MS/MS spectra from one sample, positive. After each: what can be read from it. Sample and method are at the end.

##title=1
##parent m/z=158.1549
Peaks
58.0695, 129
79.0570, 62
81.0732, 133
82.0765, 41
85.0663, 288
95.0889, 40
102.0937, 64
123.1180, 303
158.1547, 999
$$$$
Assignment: Losses from the precursor: H2O + NH3 to 123.1180, C4H8 to 102.0937. By mass alone: 85.0663 C5H9O+. RT = 0.3 min

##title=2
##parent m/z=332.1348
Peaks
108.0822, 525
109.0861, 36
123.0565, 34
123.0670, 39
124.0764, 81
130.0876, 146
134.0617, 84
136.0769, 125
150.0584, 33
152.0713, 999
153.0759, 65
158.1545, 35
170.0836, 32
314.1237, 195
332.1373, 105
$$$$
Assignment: Tentatively Pyridoxine + O-Hex, Cc1ncc(COC2OC(CO)C(O)C(O)C2O)c(CO)c1O or a related isomer (C14H21NO8, [M+H]+). Likely class: Pyridines and derivatives. RT = 0.3 min.
Possible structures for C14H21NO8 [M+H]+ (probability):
- Pyridoxine + O-Hex, Cc1ncc(COC2OC(CO)C(O)C(O)C2O)c(CO)c1O, p=0.24
- Cc1ncc(COCC2OC(O)C(O)C(O)C2O)c(CO)c1O, p=0.06
- Cc1ncc(COC2(CO)OC(CO)C(O)C2O)c(CO)c1O, p=0.04
- other, p=0.66
Annotated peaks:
- 332.1373 precursor
- 152.0713 C8H10NO2+ loss of C6H12O6
- 136.0769 C8H10NO+ loss of C6H12O7
- 134.0617 C8H8NO+ loss of C6H14O7
- 130.0876 C6H12NO2+
- 124.0764 C7H10NO+
- 108.0822 C7H10N+

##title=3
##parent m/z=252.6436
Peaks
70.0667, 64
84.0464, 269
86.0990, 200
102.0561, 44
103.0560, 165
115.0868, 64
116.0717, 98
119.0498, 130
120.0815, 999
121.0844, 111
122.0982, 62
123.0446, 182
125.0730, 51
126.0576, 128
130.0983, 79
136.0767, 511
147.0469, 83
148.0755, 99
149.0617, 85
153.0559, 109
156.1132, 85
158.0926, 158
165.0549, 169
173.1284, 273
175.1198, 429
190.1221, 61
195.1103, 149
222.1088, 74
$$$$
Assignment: No annotation. RT = 0.4 min

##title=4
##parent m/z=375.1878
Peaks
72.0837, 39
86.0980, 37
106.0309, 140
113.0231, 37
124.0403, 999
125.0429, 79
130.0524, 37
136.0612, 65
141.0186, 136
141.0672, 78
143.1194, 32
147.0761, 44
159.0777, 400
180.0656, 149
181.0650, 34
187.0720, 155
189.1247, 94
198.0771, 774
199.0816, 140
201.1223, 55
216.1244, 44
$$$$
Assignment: C15H27N4O7+; most likely C15H26N4O7 as [M+H]+. No structure assigned. A better scan would help confirm this. RT = 0.5 min.
Possible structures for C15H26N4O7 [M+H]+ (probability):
- Leu-Asn-Glu, CC(C)CC(N)C(=O)NC(CC(N)=O)C(=O)NC(CCC(=O)O)C(=O)O, p=0.06
- Ile-Asn-Glu, CCC(C)C(N)C(=O)NC(CC(N)=O)C(=O)NC(CCC(=O)O)C(=O)O, p=0.05
- other, p=0.89
Annotated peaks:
- 216.1244 C10H18NO4+ loss of C5H9N3O3
- 198.0771 C9H12NO4+ loss of C6H15N3O3
- 189.1247 C8H17N2O3+ loss of C7H10N2O4
- 187.0720 C7H11N2O4+ loss of C8H16N2O3
- 180.0656 C7H8N4O2+•
- 159.0777 C6H11N2O3+
- 141.0672 C6H9N2O2+
- 141.0186 C6H5O4+
- 136.0612 C4H10NO4+
- 124.0403 C6H6NO2+

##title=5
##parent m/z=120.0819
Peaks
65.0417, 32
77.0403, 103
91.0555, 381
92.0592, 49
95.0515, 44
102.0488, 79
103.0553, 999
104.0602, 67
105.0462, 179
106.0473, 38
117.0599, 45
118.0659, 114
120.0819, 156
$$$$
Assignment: Losses from the precursor: NH3 to 103.0553. By mass alone: 118.0659 C8H8N+, 103.0553 C8H7+, 91.0555 C7H7+. RT = 0.5 min

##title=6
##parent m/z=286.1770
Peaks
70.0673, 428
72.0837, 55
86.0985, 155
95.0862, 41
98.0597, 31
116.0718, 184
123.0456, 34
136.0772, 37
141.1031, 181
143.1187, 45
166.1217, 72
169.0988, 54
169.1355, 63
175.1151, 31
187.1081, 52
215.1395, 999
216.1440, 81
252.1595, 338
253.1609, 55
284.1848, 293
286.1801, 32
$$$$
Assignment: Tentatively Ala-Pro-Val, CC(N)C(=O)N1CCCC1C(=O)NC(C(=O)O)C(C)C or a related isomer (C13H23N3O4, [M+H]+). A better scan would help confirm this. RT = 0.5 min.
Possible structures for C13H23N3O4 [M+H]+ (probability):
- Ala-Pro-Val, CC(N)C(=O)N1CCCC1C(=O)NC(C(=O)O)C(C)C, p=0.61
- other, p=0.39
Annotated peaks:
- 286.1801 precursor
- 215.1395 C10H19N2O3+ loss of C3H5NO
- 187.1081 C8H15N2O3+ loss of C5H9NO
- 169.1355 C9H17N2O+ loss of C4H7NO3
- 169.0988 C8H13N2O2+ loss of C5H11NO2
- 143.1187 C7H15N2O+ loss of C6H9NO3
- 141.1031 C7H13N2O+ loss of C6H11NO3
- 116.0718 C5H10NO2+ loss of C8H14N2O2
- 95.0862 C7H11+ loss of C6H13N3O4

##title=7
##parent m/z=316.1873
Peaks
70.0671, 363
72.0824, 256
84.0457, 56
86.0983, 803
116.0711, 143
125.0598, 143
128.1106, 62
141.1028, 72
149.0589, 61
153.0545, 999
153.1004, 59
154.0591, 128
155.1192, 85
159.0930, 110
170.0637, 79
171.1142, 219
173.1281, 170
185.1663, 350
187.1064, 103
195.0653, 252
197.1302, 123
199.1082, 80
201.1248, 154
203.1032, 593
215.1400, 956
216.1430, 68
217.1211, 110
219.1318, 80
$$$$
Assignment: C14H26N3O5+; most likely C14H25N3O5 as [M+H]+. No structure assigned. RT = 0.6 min.
Possible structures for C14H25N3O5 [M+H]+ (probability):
- Leu-Ser-Pro, CC(C)CC(N)C(=O)NC(CO)C(=O)N1CCCC1C(=O)O, p=0.19
- Ser-Leu-Pro, CC(C)CC(NC(=O)C(N)CO)C(=O)N1CCCC1C(=O)O, p=0.08
- Ile-Ser-Pro, CCC(C)C(N)C(=O)NC(CO)C(=O)N1CCCC1C(=O)O, p=0.07
- Ser-Ile-Pro, CCC(C)C(NC(=O)C(N)CO)C(=O)N1CCCC1C(=O)O, p=0.07
- other, p=0.59
Annotated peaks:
- 217.1211 C9H17N2O4+ loss of C5H9NO
- 215.1400 C10H19N2O3+ loss of C4H7NO2
- 203.1032 C8H15N2O4+ loss of C6H11NO
- 201.1248 C9H17N2O3+ loss of C5H9NO2
- 199.1082 C9H15N2O3+ loss of C5H11NO2
- 197.1302 C10H17N2O2+ loss of C4H9NO3
- 185.1663 C10H21N2O+ loss of C4H5NO4
- 171.1142 C8H15N2O2+ loss of C6H11NO3
- 159.0930 C10H11N2+ loss of C4H15NO5
- 155.1192 C8H15N2O+ loss of C6H11NO4
- 153.0545 C6H7N3O2+•
- 141.1028 C7H13N2O+ loss of C7H13NO4
- 125.0598 C7H9O2+ loss of C7H17N3O3
- 116.0711 C5H10NO2+
- 84.0457 C4H6NO+

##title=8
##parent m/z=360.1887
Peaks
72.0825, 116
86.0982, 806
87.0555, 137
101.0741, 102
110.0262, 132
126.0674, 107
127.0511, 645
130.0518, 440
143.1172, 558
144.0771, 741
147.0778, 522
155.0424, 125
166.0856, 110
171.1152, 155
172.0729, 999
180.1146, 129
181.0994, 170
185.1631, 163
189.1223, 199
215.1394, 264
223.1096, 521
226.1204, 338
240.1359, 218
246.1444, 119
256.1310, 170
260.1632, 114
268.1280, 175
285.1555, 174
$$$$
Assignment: Ion formula probably C14H26N5O6+. RT = 0.6 min.
Annotated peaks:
- 268.1280 C7H18N5O6+ loss of C7H8
- 260.1632 C11H22N3O4+ loss of C3H4N2O2
- 256.1310 C11H18N3O4+ loss of C3H8N2O2
- 240.1359 C11H18N3O3+ loss of C3H8N2O3
- 226.1204 C10H16N3O3+ loss of C4H10N2O3
- 223.1096 C11H15N2O3+ loss of C3H11N3O3
- 181.0994 C9H13N2O2+ loss of C5H13N3O4
- 180.1146 C9H14N3O+ loss of C5H12N2O5
- 172.0729 C6H10N3O3+ loss of C8H16N2O3
- 171.1152 C8H15N2O2+ loss of C6H11N3O4
- 147.0778 C5H11N2O3+
- 144.0771 C5H10N3O2+
- 130.0518 C5H8NO3+
- 127.0511 C5H7N2O2+
- 126.0674 C5H8N3O+
- 87.0555 C3H7N2O+

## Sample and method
Source given for the study: food metagenome
MS platform: maXis
Study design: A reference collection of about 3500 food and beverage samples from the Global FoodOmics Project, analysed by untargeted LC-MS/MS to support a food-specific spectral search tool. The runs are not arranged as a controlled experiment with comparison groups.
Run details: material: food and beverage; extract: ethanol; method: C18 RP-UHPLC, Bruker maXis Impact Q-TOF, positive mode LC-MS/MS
Dataset: Global Foodomics dataset 3500
